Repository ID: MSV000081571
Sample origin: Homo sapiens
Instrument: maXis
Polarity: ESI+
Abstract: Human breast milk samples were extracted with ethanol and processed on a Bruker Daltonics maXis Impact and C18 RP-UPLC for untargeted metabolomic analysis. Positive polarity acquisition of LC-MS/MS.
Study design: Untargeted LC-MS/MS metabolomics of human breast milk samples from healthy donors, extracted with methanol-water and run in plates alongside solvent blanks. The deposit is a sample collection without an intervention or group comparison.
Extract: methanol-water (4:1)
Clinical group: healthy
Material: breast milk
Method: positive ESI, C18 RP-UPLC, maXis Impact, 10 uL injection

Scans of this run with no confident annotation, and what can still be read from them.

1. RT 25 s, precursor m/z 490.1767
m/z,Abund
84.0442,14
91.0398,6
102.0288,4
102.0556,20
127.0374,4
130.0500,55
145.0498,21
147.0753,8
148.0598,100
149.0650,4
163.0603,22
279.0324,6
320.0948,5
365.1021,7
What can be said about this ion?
Probably not a sample metabolite as such: magnesium adduct ion, MgC17H30N4O11+. (p = 0.56)

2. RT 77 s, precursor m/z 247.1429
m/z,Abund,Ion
115.0547,39,C9H7+
117.0554,12,
118.0662,72,
119.0683,8,
124.0899,7,
142.0627,13,
143.0725,28,C10H9N+•
144.0799,23,C10H10N+
146.0595,100,C9H8NO+
147.0642,13,
153.1270,8,C10H17O+ loss of C4H2N2O
170.0639,18,
176.0868,8,
188.0769,30,
Identity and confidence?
Tentative composition C14H19N2O2+. (p = 0.72)

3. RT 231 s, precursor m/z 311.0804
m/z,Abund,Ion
92.0499,11,C6H6N+
108.0445,44,C6H6NO+
109.0491,3,
141.0529,6,
154.0605,13,C6H8N3O2+
155.0677,5,
156.0110,26,C6H6NO2S+
156.0763,100,C6H10N3O2+
157.0796,8,
173.0579,13,C9H7N3O+•
218.0218,10,C6H8N3O4S+ loss of C6H7N
230.0787,6,
245.1028,13,C12H13N4O2+ loss of H2O2S
311.0803,14,C12H15N4O4S+ precursor
What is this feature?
Likely Sulfadimethoxine, COc1cc(NS(=O)(=O)c2ccc(N)cc2)nc(OC)n1 (C12H14N4O4S, [M+H]+). (p = 0.79).
Ranked candidates for C12H14N4O4S [M+H]+: Sulfadimethoxine, COc1cc(NS(=O)(=O)c2ccc(N)cc2)nc(OC)n1: 0.79; sulphamoprine, COc1cc(OC)nc(NS(=O)(=O)c2ccc(N)cc2)n1: 0.09; Sulfadoxine, COc1ncnc(NS(=O)(=O)c2ccc(N)cc2)c1OC: 0.05; not listed: 0.07

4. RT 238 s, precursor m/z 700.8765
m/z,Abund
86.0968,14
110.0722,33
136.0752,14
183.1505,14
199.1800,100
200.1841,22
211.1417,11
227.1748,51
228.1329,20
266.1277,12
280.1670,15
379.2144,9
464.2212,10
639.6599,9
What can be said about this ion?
By mass alone: 86.0968 C5H12N+. Formula: undetermined. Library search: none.

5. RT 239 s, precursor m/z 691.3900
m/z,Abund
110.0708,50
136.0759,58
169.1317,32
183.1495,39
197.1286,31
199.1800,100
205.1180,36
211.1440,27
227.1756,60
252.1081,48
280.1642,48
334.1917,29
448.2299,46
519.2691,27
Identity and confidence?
By mass alone: 136.0759 C8H10NO+, 110.0708 C5H8N3+. Formula: undetermined. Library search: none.

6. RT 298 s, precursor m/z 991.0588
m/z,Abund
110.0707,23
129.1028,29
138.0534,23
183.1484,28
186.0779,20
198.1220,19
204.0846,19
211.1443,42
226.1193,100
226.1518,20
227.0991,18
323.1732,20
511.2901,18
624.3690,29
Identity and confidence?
By mass alone: 129.1028 C6H13N2O+, 110.0707 C5H8N3+. Formula: undetermined. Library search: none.

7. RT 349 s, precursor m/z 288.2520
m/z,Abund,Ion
88.0754,21,C4H10NO+
106.0854,84,C4H12NO2+
112.9995,7,
146.0993,7,
168.1341,6,
179.0222,6,
194.9119,6,
197.0520,8,
200.1468,6,
201.0123,8,
226.2164,15,C14H28NO+ loss of C2H6O2
227.1991,100,
228.2025,36,
270.2424,53,C16H32NO2+ loss of H2O
Which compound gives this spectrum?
The ion is C16H34NO3+. A better scan would help confirm this. (p = 0.98)

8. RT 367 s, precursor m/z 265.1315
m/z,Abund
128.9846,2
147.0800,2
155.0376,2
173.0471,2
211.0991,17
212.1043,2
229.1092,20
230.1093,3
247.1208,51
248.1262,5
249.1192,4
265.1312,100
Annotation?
Losses from the precursor: H2O to 247.1208, 3 H2O to 211.0991. Formula candidates: C10H22N2O4P+, score 0.62. Top candidate: [M+H]+ of C10H21N2O4P. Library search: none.

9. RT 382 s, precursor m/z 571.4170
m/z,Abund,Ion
165.0859,6,
184.0734,29,C9H12O4+•
200.1028,5,
248.0428,5,
275.1564,7,
275.1891,5,
295.2202,8,
297.2033,100,C15H30NaO4+
298.2076,21,
313.2724,25,C19H37O3+
314.2702,5,
327.1688,5,
406.7037,6,
451.2325,5,
Annotation?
The ion is C30H60NaO8+. A better scan would help confirm this. (p = 0.96)

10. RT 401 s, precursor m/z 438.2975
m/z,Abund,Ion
98.9838,6,H4O4P+
136.9310,3,
170.9938,3,
215.0318,3,
266.2833,100,C18H36N+
267.2899,23,
269.8801,4,
281.2959,3,
284.2940,20,C18H38NO+
293.1771,4,
335.1694,4,
364.2659,6,
420.2813,6,
426.2917,3,
Annotation?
Likely the lipid LPE O-16:1 (C21H44NO6P, [M+H]+). A better scan would help confirm this. (p = 0.71)

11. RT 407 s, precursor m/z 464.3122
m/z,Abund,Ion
108.0526,3,
155.0118,8,
166.1570,3,
210.2198,4,
292.2990,100,C20H38N+
293.3024,18,
310.3095,25,C20H40NO+
311.3119,5,
333.1733,3,
382.1436,3,
390.2767,9,C20H41NO4P+ loss of C3H6O2
446.3000,5,
464.3131,13,C23H47NO6P+ precursor
Best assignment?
The ion is C23H47NO6P+. A better scan would help confirm this. (p = 0.97)

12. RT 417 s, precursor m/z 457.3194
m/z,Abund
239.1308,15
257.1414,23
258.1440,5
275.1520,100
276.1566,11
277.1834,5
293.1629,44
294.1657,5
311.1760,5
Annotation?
Formula candidates: C24H46N2O4P+, score 0.13. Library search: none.

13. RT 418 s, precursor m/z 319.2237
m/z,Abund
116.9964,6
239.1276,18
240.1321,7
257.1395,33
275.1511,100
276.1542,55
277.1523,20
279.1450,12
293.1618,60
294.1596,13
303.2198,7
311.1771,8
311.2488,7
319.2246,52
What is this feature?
Tentative composition C18H32NaO3+. This ion alone may not settle the call. Much of the strong signal is not assigned to this ion.

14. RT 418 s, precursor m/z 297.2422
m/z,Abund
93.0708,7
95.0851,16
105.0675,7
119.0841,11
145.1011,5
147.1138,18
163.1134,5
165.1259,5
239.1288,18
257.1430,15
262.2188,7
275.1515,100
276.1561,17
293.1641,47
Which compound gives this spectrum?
The ion is C18H33O3+. A better scan would help confirm this. Much of the strong signal is not assigned to this ion.

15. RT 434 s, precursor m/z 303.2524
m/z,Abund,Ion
83.0869,17,
91.0563,12,
93.0707,10,C7H9+
95.0859,100,C7H11+
96.0911,8,
109.1022,35,
111.1220,8,
123.1178,13,C9H15+
137.1316,22,C10H17+
192.9584,8,
193.1952,10,C14H25+
211.2068,12,C14H27O+ loss of C3H8O3
229.2166,20,C14H29O2+ loss of C3H6O2
285.2410,57,C17H33O3+ loss of H2O
Which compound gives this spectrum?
Tentatively the lipid MG 14:0 (C17H34O4, [M+H]+). A better scan would help confirm this. (p = 0.67)
